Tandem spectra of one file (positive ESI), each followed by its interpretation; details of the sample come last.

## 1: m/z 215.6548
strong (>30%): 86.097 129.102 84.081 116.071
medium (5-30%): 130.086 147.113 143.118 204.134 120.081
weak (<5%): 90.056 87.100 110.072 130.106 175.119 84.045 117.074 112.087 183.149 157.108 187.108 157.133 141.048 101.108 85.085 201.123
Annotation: No confident match or formula. Retention 63 s.

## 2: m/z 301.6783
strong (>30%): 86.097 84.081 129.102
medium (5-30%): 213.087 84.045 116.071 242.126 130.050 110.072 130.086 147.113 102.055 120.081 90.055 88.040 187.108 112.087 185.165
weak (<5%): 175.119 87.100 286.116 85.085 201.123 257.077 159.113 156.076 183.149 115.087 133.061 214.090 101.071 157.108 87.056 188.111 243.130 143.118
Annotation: Small ions: 90.055 C3H8NO2+, 88.040 C3H6NO2+, 86.097 C5H12N+, 84.081 C5H10N+, 84.045 C4H6NO+. Retention 64 s.

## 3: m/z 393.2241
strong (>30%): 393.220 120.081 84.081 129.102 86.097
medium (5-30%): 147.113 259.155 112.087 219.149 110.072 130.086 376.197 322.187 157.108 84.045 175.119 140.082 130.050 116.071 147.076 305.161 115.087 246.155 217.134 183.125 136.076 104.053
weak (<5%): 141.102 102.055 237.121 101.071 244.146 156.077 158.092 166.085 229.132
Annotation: Ranked ion formulas (unconfirmed): C18H29N6O4+ (95% of fragment height). The first would be C18H28N6O4 as [M+H]+. Under C18H29N6O4+: fragment formulas: 322.187 C15H24N5O3+, 305.161 C15H21N4O3+, 259.155 C14H19N4O+, 219.149 C13H19N2O+, 217.134 C13H17N2O+, 183.125 C8H15N4O+, 175.119 C6H15N4O2+, 157.108 C6H13N4O+, 156.077 C6H10N3O2+, 147.113 C6H15N2O2+, 147.076 C5H11N2O3+, 141.102 C7H13N2O+, 140.082 C6H10N3O+, 136.076 C8H10NO+, 130.086 C6H12NO2+, 130.050 C5H8NO3+, 116.071 C5H10NO2+, 115.087 C5H11N2O+, 112.087 C5H10N3+, 110.072 C5H8N3+, 102.055 C4H8NO2+, 101.071 C4H9N2O+, 86.097 C5H12N+, 84.081 C5H10N+, 84.045 C4H6NO+. Retention 65 s.

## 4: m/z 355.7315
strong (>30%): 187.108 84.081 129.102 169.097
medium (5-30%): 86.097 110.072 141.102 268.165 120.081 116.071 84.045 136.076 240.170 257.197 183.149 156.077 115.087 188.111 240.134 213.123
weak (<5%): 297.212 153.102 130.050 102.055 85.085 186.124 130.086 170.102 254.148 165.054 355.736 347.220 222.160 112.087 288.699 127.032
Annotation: Small ions: 141.102 C7H13N2O+, 136.076 C8H10NO+, 116.071 C5H10NO2+, 115.087 C5H11N2O+, 110.072 C5H8N3+, 86.097 C5H12N+, 84.081 C5H10N+, 84.045 C4H6NO+. Retention 66 s.

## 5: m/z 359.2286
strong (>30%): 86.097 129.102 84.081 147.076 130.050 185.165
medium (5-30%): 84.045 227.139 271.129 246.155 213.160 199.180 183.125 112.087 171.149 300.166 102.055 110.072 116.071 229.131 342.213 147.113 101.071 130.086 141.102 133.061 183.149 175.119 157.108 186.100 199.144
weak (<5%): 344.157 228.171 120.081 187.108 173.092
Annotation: Small ions: 171.149 C9H19N2O+, 157.108 C6H13N4O+, 147.113 C6H15N2O2+, 147.076 C5H11N2O3+, 141.102 C7H13N2O+, 130.086 C6H12NO2+, 130.050 C5H8NO3+, 116.071 C5H10NO2+, 112.087 C5H10N3+, 110.072 C5H8N3+, 102.055 C4H8NO2+, 101.071 C4H9N2O+, 86.097 C5H12N+, 84.081 C5H10N+, 84.045 C4H6NO+. Ranked ion formulas (unconfirmed): C16H31N4O5+ (89% of fragment height). Retention 68 s.

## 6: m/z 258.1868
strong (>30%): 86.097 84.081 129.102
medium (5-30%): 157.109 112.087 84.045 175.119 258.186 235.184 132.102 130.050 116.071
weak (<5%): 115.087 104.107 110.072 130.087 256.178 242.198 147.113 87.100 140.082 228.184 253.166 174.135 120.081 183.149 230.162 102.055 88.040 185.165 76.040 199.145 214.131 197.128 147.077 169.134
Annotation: Small ions: 86.097 C5H12N+. Retention 69 s.

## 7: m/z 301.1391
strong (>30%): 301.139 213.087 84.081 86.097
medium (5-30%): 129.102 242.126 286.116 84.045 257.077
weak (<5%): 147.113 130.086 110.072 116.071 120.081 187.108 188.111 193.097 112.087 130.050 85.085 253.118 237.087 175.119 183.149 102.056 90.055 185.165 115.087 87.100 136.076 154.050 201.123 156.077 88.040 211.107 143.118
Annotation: C13H21N2O6+; most likely C13H20N2O6 as [M+H]+. No structure assigned. Estimated probability 0.80. Retention 69 s.
Assigned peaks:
- 301.139 C13H21N2O6+ precursor
- 286.116 C12H18N2O6+•
- 257.077 C10H13N2O6+ (loss of C3H8)
- 253.118 C12H17N2O4+ (loss of CH4O2)
- 242.126 C11H18N2O4+•
- 237.087 C11H13N2O4+ (loss of C2H8O2)
- 213.087 C9H13N2O4+ (loss of C4H8O2)
- 193.097 C10H13N2O2+
- 187.108 C8H15N2O3+
- 185.165 C10H21N2O+
- 183.149 C10H19N2O+
- 147.113 C6H15N2O2+
- 130.086 C6H12NO2+
- 130.050 C5H8NO3+
- 116.071 C5H10NO2+
- 115.087 C5H11N2O+
- 102.056 C4H8NO2+
- 90.055 C3H8NO2+
- 86.097 C5H12N+
- 84.081 C5H10N+
- 84.045 C4H6NO+

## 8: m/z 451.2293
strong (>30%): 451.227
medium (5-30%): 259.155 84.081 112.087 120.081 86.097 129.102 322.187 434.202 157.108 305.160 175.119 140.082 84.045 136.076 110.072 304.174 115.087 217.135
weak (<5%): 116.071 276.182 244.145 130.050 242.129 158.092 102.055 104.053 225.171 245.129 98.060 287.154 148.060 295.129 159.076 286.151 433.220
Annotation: Neutral losses: H2O to 433.220, C5H7NO3 to 322.187. Small ions: 159.076 C6H11N2O3+, 157.108 C6H13N4O+, 140.082 C6H10N3O+, 136.076 C8H10NO+, 130.050 C5H8NO3+, 116.071 C5H10NO2+, 115.087 C5H11N2O+, 112.087 C5H10N3+, 110.072 C5H8N3+, 102.055 C4H8NO2+, 98.060 C5H8NO+, 86.097 C5H12N+, 84.081 C5H10N+. Ranked ion formulas (unconfirmed): C20H31N6O6+ (82% of fragment height). Retention 71 s.

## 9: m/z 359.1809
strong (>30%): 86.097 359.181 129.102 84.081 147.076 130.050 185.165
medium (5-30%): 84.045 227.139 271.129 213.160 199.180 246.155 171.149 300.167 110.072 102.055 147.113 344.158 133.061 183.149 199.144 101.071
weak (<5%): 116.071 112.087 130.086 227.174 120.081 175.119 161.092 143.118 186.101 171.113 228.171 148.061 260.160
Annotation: Tentative composition C16H27N2O7+. This spectrum alone may not be enough to confirm it. Estimated probability 0.56. Retention 71 s.
Chance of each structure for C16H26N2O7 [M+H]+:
- 12% CCC(C)C(NC(=O)C(=O)CCC(=O)O)C(=O)NC(C(=O)O)C(C)C (in silico)
- 88% other
Assigned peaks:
- 359.181 C16H27N2O7+ precursor
- 271.129 C12H19N2O5+ (loss of C4H8O2)
- 227.139 C11H19N2O3+
- 213.160 C11H21N2O2+
- 199.180 C11H23N2O+
- 199.144 C10H19N2O2+
- 185.165 C10H21N2O+
- 183.149 C10H19N2O+
- 171.149 C9H19N2O+
- 161.092 C6H13N2O3+
- 147.113 C6H15N2O2+
- 147.076 C5H11N2O3+
- 133.061 C4H9N2O3+
- 130.086 C6H12NO2+
- 130.050 C5H8NO3+
- 116.071 C5H10NO2+
- 102.055 C4H8NO2+
- 101.071 C4H9N2O+
- 86.097 C5H12N+
- 84.081 C5H10N+
- 84.045 C4H6NO+

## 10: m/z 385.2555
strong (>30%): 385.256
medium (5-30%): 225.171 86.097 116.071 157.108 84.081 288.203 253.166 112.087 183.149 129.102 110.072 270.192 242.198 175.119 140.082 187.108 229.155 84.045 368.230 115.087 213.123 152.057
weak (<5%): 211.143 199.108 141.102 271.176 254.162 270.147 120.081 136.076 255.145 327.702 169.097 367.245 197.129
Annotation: [M+H]+ of C17H32N6O4; a weak lead is Arg-Ile-Pro, CCC(C)C(NC(=O)C(N)CCCN=C(N)N)C(=O)N1CCCC1C(=O)O or something close to it. Estimated probability 0.50. Retention 72 s.
Chance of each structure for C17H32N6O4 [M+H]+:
- 11% Arg-Ile-Pro, CCC(C)C(NC(=O)C(N)CCCN=C(N)N)C(=O)N1CCCC1C(=O)O
- 3% Arg-Leu-Pro, CC(C)CC(NC(=O)C(N)CCCN=C(N)N)C(=O)N1CCCC1C(=O)O
- 86% other
Assigned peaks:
- 385.256 C17H33N6O4+ precursor
- 368.230 C17H30N5O4+ (loss of NH3)
- 367.245 C17H31N6O3+ (loss of H2O)
- 288.203 C12H26N5O3+ (loss of C5H7NO)
- 271.176 C12H23N4O3+
- 270.192 C12H24N5O2+
- 255.145 C11H19N4O3+
- 254.162 C11H20N5O2+
- 253.166 C12H21N4O2+
- 242.198 C11H24N5O+
- 229.155 C11H21N2O3+
- 225.171 C11H21N4O+
- 213.123 C10H17N2O3+
- 211.143 C9H17N5O+•
- 199.108 C9H15N2O3+
- 197.129 C10H17N2O2+
- 187.108 C8H15N2O3+
- 183.149 C10H19N2O+
- 175.119 C6H15N4O2+
- 169.097 C8H13N2O2+
- 157.108 C6H13N4O+
- 152.057 C5H6N5O+
- 141.102 C7H13N2O+
- 140.082 C6H10N3O+
- 136.076 C8H10NO+
- 116.071 C5H10NO2+
- 115.087 C5H11N2O+
- 112.087 C5H10N3+
- 110.072 C5H8N3+
- 86.097 C5H12N+
- 84.081 C5H10N+
- 84.045 C4H6NO+

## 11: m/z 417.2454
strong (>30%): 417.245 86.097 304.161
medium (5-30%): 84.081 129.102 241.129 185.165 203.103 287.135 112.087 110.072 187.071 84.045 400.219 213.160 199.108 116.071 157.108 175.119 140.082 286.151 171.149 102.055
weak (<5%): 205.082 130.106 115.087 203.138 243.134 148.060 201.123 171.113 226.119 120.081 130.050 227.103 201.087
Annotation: [M+H]+ of C17H32N6O6; a weak lead is isoleucylglutamylarginine, CCC(C)C(N)C(=O)NC(CCC(=O)O)C(=O)NC(CCCN=C(N)N)C(=O)O or something close to it. Estimated probability 0.50. Retention 72 s.
Assigned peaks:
- 417.245 C17H33N6O6+ precursor
- 400.219 C17H30N5O6+ (loss of NH3)
- 304.161 C11H22N5O5+
- 287.135 C11H19N4O5+
- 286.151 C11H20N5O4+
- 241.129 C10H17N4O3+
- 227.103 C10H15N2O4+
- 226.119 C10H16N3O3+
- 213.160 C11H21N2O2+
- 205.082 C7H13N2O5+
- 203.103 C8H15N2O4+
- 201.087 C8H13N2O4+
- 199.108 C9H15N2O3+
- 187.071 C7H11N2O4+
- 185.165 C10H21N2O+
- 175.119 C6H15N4O2+
- 171.149 C9H19N2O+
- 171.113 C8H15N2O2+
- 157.108 C6H13N4O+
- 148.060 C5H10NO4+
- 140.082 C6H10N3O+
- 130.050 C5H8NO3+
- 116.071 C5H10NO2+
- 115.087 C5H11N2O+
- 112.087 C5H10N3+
- 110.072 C5H8N3+
- 102.055 C4H8NO2+
- 86.097 C5H12N+
- 84.081 C5H10N+
- 84.045 C4H6NO+

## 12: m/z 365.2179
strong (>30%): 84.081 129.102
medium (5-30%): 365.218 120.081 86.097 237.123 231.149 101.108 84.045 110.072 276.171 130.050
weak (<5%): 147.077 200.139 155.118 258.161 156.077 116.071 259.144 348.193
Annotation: [M+H]+ of C18H28N4O4; a weak lead is Lys-Ala-Phe, CC(NC(=O)C(N)CCCCN)C(=O)NC(Cc1ccccc1)C(=O)O or something close to it. Estimated probability 0.54. Retention 73 s.
Chance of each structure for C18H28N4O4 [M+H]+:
- 54% Lys-Ala-Phe, CC(NC(=O)C(N)CCCCN)C(=O)NC(Cc1ccccc1)C(=O)O
- 46% other
Assigned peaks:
- 365.218 C18H29N4O4+ precursor
- 276.171 C15H22N3O2+ (loss of C3H7NO2)
- 237.123 C12H17N2O3+
- 231.149 C14H19N2O+
- 200.139 C9H18N3O2+
- 147.077 C5H11N2O3+
- 130.050 C5H8NO3+
- 110.072 C5H8N3+
- 101.108 C5H13N2+
- 86.097 C5H12N+
- 84.081 C5H10N+
- 84.045 C4H6NO+

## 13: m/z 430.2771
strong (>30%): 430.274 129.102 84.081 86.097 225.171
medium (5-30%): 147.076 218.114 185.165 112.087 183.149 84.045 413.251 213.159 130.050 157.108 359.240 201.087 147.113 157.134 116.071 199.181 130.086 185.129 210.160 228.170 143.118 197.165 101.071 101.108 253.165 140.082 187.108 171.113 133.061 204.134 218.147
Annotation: Neutral losses: NH3 to 413.251. Small ions: 171.113 C8H15N2O2+, 157.134 C8H17N2O+, 157.108 C6H13N4O+, 147.113 C6H15N2O2+, 147.076 C5H11N2O3+, 143.118 C7H15N2O+, 140.082 C6H10N3O+, 130.086 C6H12NO2+, 130.050 C5H8NO3+, 116.071 C5H10NO2+, 112.087 C5H10N3+, 101.108 C5H13N2+, 101.071 C4H9N2O+, 86.097 C5H12N+, 84.081 C5H10N+, 84.045 C4H6NO+. Retention 74 s.

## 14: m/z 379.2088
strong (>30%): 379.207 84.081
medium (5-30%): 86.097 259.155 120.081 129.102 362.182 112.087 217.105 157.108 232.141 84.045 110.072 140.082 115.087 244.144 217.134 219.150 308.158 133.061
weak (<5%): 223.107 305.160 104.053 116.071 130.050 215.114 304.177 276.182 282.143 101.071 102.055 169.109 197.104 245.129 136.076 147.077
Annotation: [M+H]+ of C17H26N6O4; a weak lead is Arg-Gly-Phe, NC(N)=NCCCC(N)C(=O)NCC(=O)NC(Cc1ccccc1)C(=O)O or something close to it. Estimated probability 0.52. Retention 75 s.
Chance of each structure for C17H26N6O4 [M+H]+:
- 27% Arg-Gly-Phe, NC(N)=NCCCC(N)C(=O)NCC(=O)NC(Cc1ccccc1)C(=O)O
- 4% Gly-Arg-Phe, NCC(=O)NC(CCCN=C(N)N)C(=O)NC(Cc1ccccc1)C(=O)O
- 69% other
Assigned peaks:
- 379.207 C17H27N6O4+ precursor
- 362.182 C17H24N5O4+ (loss of NH3)
- 304.177 C15H22N5O2+ (loss of C2H5NO2)
- 276.182 C14H22N5O+
- 259.155 C14H19N4O+
- 245.129 C14H17N2O2+
- 244.144 C14H18N3O+
- 232.141 C8H18N5O3+
- 223.107 C11H15N2O3+
- 219.150 C13H19N2O+
- 217.134 C13H17N2O+
- 217.105 C6H13N6O3+
- 215.114 C8H15N4O3+
- 197.104 C8H13N4O2+
- 169.109 C7H13N4O+
- 157.108 C6H13N4O+
- 147.077 C5H11N2O3+
- 140.082 C6H10N3O+
- 136.076 C8H10NO+
- 133.061 C4H9N2O3+
- 130.050 C5H8NO3+
- 116.071 C5H10NO2+
- 115.087 C5H11N2O+
- 112.087 C5H10N3+
- 110.072 C5H8N3+
- 102.055 C4H8NO2+
- 101.071 C4H9N2O+
- 86.097 C5H12N+
- 84.081 C5H10N+
- 84.045 C4H6NO+

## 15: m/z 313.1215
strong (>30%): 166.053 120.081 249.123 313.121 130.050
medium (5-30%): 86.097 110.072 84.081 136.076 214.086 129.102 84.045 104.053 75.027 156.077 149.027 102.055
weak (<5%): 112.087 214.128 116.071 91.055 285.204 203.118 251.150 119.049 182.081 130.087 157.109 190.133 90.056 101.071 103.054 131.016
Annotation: [M+H]+ of C14H20N2O4S; a weak lead is CS(=O)CCC(NC(=O)C(N)Cc1ccccc1)C(=O)O or something close to it. Estimated probability 0.65. Retention 77 s.
Chance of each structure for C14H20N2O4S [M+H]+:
- 65% CS(=O)CCC(NC(=O)C(N)Cc1ccccc1)C(=O)O
- 35% other
Assigned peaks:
- 313.121 C14H21N2O4S+ precursor
- 249.123 C13H17N2O3+ (loss of CH4OS)
- 214.086 C13H12NO2+ (loss of CH9NO2S)
- 166.053 C5H12NO3S+
- 149.027 C5H9O3S+
- 136.076 C8H10NO+
- 130.050 C5H8NO3+
- 104.053 C4H10NS+
- 102.055 C4H8NO2+
- 86.097 C5H12N+
- 84.081 C5H10N+
- 84.045 C4H6NO+
- 75.027 C3H7S+

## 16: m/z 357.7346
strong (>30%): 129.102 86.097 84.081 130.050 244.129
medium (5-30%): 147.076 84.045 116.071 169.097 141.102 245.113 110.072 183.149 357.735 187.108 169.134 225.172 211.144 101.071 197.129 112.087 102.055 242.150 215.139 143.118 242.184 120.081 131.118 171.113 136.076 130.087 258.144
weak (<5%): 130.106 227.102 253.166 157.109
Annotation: Small ions: 147.076 C5H11N2O3+, 143.118 C7H15N2O+, 141.102 C7H13N2O+, 136.076 C8H10NO+, 131.118 C6H15N2O+, 130.087 C6H12NO2+, 130.050 C5H8NO3+, 116.071 C5H10NO2+, 112.087 C5H10N3+, 110.072 C5H8N3+, 102.055 C4H8NO2+, 101.071 C4H9N2O+, 86.097 C5H12N+. Retention 79 s.

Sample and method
Organism listed for the study: Lingulodinium
Acquired on: Q Exactive
Setting: coastal pier, red tide bloom
Method: positive mode
Material: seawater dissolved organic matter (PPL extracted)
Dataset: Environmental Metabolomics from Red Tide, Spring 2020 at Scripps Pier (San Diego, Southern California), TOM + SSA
